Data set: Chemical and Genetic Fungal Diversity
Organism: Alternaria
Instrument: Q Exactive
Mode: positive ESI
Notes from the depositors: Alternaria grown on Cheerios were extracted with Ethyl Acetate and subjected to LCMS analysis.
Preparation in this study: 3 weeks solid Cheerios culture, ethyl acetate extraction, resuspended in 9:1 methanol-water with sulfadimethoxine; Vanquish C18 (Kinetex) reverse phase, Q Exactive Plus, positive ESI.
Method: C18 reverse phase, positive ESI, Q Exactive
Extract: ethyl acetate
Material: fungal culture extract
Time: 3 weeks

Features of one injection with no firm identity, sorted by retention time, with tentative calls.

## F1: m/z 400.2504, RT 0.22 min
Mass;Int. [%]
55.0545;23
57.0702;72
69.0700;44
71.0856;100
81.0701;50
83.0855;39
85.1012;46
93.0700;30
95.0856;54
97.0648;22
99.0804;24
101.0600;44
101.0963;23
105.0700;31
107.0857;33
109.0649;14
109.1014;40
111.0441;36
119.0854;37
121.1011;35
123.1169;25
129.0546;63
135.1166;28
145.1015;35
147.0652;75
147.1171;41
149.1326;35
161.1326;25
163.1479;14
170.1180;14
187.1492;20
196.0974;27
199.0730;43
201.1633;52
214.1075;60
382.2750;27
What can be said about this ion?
Fragments with one fitting formula: 170.1180 C9H16NO2+, 163.1479 C12H19+, 161.1326 C12H17+, 149.1326 C11H17+, 147.1171 C11H15+, 147.0652 C6H11O4+, 145.1015 C11H13+, 135.1166 C10H15+, 129.0546 C6H9O3+, 119.0854 C9H11+, 111.0441 C6H7O2+, 109.1014 C8H13+, 109.0649 C7H9O+, 107.0857 C8H11+, 105.0700 C8H9+, 101.0963 C6H13O+, 101.0600 C5H9O2+, 99.0804 C6H11O+, 97.0648 C6H9O+, 95.0856 C7H11+, 93.0700 C7H9+, 85.1012 C6H13+, 83.0855 C6H11+, 81.0701 C6H9+, 71.0856 C5H11+, 69.0700 C5H9+, 57.0702 C4H9+, 55.0545 C4H7+. Tentative formulas, best first: C21H38NO4S+ (95% of fragment height).

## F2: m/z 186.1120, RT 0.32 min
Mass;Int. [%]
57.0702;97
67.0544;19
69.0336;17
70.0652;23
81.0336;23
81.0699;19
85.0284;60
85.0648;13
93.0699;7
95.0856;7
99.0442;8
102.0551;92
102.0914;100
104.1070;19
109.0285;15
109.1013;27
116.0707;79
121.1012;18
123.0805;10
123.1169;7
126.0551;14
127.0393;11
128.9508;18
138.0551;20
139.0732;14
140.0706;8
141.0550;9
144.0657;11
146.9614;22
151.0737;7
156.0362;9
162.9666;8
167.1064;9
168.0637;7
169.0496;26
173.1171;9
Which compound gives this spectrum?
Ion C9H16NO3+, likely [M+H]+ of C9H15NO3; structure open.
Assigned peaks: m/z 57.0702 C4H9+; m/z 67.0544 C5H7+; m/z 69.0336 C4H5O+; m/z 70.0652 C4H8N+; m/z 81.0336 C5H5O+; m/z 81.0699 C6H9+; m/z 85.0284 C4H5O2+; m/z 85.0648 C5H9O+; m/z 93.0699 C7H9+; m/z 95.0856 C7H11+; m/z 99.0442 C5H7O2+; m/z 102.0551 C4H8NO2+; m/z 102.0914 C5H12NO+; m/z 104.1070 C5H14NO+; m/z 109.0285 C6H5O2+; m/z 109.1013 C8H13+; m/z 116.0707 C5H10NO2+; m/z 123.0805 C8H11O+; m/z 126.0551 C6H8NO2+; m/z 127.0393 C6H7O3+; m/z 138.0551 C7H8NO2+; m/z 140.0706 C7H10NO2+; m/z 141.0550 C7H9O3+; m/z 144.0657 C6H10NO3+
Structure candidates for C9H15NO3 [M+H]+, most likely first: 7% CC(=O)CC(=O)NC(=O)CC(C)C (in silico); 6% 2-methyl-N-(3-oxobutanoyl)butanamide, CCC(C)C(=O)NC(=O)CC(C)=O; 4% N-(3-oxobutanoyl)pentanamide, CCCCC(=O)NC(=O)CC(C)=O; 83% other

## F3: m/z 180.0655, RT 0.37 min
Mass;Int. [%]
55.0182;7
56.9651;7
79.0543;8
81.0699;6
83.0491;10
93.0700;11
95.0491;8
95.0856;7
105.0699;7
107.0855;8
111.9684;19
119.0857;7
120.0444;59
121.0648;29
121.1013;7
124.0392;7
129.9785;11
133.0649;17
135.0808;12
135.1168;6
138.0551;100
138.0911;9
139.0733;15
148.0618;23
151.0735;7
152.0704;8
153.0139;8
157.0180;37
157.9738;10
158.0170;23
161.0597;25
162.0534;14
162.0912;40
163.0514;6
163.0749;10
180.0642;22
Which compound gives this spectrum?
Ion C9H10NO3+, likely [M+H]+ of C9H9NO3; structure open.

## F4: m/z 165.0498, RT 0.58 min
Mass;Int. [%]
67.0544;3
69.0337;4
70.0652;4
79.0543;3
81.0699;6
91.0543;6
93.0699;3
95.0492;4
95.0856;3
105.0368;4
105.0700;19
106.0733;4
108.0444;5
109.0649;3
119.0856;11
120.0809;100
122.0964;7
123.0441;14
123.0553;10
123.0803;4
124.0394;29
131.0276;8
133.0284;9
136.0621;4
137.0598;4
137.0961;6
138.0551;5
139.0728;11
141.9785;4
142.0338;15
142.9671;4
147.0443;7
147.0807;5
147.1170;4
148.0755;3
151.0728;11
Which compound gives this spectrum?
Fragments with one fitting formula: 105.0700 C8H9+, 91.0543 C7H7+.

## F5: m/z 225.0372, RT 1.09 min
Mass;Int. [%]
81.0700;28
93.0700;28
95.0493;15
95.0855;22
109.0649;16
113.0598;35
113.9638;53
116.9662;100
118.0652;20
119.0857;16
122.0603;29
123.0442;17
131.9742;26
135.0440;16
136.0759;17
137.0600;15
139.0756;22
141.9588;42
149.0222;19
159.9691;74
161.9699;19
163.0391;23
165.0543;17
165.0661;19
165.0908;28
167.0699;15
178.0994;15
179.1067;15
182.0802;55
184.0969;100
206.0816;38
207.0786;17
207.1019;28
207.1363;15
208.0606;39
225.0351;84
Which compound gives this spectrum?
Fragments with one fitting formula: 123.0442 C7H7O2+, 113.0598 C6H9O2+, 95.0493 C6H7O+.

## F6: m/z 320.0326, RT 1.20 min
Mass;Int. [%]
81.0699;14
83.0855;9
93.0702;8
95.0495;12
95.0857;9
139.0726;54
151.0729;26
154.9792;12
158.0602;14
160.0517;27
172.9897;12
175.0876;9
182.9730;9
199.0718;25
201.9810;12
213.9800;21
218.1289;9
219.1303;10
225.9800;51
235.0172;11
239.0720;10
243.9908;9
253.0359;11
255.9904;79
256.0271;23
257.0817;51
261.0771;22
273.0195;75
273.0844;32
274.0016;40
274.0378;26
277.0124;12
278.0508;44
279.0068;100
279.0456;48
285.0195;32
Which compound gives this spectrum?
Fragments with one fitting formula: 95.0857 C7H11+, 95.0495 C6H7O+, 93.0702 C7H9+, 83.0855 C6H11+, 81.0699 C6H9+.

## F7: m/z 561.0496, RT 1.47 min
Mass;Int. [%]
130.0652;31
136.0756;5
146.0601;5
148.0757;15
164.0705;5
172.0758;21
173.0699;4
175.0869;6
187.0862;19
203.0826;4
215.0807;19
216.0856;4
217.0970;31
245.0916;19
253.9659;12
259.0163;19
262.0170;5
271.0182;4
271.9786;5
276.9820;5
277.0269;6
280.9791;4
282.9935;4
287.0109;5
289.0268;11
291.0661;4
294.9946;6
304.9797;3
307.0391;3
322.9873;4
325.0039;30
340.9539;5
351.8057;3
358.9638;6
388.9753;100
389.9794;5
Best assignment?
Fragments with one fitting formula: 136.0756 C8H10NO+, 130.0652 C9H8N+. Commonly read as 130.0652 (indole methylene), though other structures fit.

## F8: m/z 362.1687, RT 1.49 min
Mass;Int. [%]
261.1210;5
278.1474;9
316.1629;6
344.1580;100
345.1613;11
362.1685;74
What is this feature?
Ion C16H25N3NaO5+, likely [M+Na]+ of C16H25N3O5; structure open. Class: Carboxylic acids and derivatives.
Assigned peaks: m/z 261.1210 C12H18N2NaO3+; m/z 278.1474 C12H21N3NaO3+; m/z 316.1629 C15H23N3NaO3+; m/z 344.1580 C16H23N3NaO4+; m/z 362.1685 C16H25N3NaO5+ precursor

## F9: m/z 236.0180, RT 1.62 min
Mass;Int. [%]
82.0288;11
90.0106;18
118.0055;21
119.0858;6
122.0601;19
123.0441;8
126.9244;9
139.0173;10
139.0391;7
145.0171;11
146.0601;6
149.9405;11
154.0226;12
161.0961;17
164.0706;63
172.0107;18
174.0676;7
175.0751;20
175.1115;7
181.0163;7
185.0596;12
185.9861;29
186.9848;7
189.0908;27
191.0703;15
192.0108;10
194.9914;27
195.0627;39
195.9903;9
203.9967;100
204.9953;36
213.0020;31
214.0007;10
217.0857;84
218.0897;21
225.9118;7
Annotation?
Fragments with one fitting formula: 139.0391 C7H7O3+, 82.0288 C4H4NO+.

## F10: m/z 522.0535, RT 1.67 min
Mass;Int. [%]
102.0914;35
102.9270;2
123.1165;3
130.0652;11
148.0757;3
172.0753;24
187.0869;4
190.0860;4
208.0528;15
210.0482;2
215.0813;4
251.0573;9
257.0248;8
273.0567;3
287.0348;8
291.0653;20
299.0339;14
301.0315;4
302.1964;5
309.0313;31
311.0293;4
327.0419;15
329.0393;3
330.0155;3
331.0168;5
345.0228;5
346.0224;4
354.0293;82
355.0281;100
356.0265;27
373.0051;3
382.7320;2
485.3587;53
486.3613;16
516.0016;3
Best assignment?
Fragments with one fitting formula: 130.0652 C9H8N+, 102.0914 C5H12NO+.

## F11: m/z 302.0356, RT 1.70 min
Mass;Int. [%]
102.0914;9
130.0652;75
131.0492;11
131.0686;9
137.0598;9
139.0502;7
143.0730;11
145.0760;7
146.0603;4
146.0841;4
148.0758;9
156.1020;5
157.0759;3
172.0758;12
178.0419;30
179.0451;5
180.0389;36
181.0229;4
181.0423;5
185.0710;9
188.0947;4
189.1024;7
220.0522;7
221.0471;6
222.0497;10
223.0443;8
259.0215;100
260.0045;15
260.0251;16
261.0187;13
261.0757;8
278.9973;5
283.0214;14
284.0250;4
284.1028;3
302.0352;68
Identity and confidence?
Unknown.

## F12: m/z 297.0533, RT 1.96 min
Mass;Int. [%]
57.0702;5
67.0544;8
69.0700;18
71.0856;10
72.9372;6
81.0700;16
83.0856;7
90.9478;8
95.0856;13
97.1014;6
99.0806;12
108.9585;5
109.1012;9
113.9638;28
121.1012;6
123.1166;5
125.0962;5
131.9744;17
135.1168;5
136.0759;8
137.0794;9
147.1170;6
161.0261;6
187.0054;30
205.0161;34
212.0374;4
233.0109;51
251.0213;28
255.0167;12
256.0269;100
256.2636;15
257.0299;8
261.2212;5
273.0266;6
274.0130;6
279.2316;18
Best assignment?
Fragments with one fitting formula: 136.0759 C8H10NO+, 99.0806 C6H11O+, 95.0856 C7H11+, 83.0856 C6H11+, 81.0700 C6H9+, 71.0856 C5H11+, 69.0700 C5H9+, 67.0544 C5H7+, 57.0702 C4H9+.

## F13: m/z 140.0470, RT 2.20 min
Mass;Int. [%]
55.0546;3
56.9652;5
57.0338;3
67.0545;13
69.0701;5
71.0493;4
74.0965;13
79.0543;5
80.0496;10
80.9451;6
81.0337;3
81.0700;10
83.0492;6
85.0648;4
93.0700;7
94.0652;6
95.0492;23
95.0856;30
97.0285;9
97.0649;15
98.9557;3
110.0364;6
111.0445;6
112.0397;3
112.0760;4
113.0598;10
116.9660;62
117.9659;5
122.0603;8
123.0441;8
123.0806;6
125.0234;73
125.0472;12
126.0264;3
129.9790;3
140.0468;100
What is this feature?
Fragments with one fitting formula: 125.0234 C6H5O3+, 123.0441 C7H7O2+, 111.0445 C6H7O2+, 97.0285 C5H5O2+, 95.0492 C6H7O+, 83.0492 C5H7O+, 79.0543 C6H7+, 71.0493 C4H7O+, 67.0545 C5H7+.

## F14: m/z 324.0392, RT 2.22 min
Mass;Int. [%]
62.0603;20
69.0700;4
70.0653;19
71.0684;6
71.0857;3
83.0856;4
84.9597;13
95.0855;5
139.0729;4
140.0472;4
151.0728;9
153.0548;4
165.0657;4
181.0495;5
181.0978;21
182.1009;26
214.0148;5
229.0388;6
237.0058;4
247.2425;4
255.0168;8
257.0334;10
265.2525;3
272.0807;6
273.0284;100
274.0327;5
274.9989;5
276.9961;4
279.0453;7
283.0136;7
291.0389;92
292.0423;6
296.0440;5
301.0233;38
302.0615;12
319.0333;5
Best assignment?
Fragments with one fitting formula: 70.0653 C4H8N+, 62.0603 C2H8NO+. Commonly read as 70.0653 (proline immonium), though other structures fit.

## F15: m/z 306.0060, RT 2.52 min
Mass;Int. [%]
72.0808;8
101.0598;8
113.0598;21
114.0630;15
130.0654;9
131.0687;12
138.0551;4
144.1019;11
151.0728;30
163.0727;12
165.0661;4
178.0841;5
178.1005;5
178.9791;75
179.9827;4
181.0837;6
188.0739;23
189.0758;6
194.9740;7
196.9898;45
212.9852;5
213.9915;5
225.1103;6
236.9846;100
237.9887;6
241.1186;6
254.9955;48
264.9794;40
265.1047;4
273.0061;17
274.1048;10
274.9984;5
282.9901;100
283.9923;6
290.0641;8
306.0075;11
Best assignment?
Fragments with one fitting formula: 101.0598 C5H9O2+, 72.0808 C4H10N+.

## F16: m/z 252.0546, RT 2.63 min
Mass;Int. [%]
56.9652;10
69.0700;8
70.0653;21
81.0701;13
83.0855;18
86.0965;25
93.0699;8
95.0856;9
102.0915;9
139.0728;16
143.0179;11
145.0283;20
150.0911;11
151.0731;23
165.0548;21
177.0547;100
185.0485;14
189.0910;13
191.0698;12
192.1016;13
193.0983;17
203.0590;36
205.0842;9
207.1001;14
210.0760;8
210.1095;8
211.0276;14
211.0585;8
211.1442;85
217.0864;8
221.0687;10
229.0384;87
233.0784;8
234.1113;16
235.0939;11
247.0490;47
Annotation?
Fragments with one fitting formula: 102.0915 C5H12NO+, 95.0856 C7H11+, 93.0699 C7H9+, 86.0965 C5H12N+, 83.0855 C6H11+, 81.0701 C6H9+, 70.0653 C4H8N+, 69.0700 C5H9+. Commonly read as 86.0965 (leucine or isoleucine immonium), 70.0653 (proline immonium), though other structures fit.
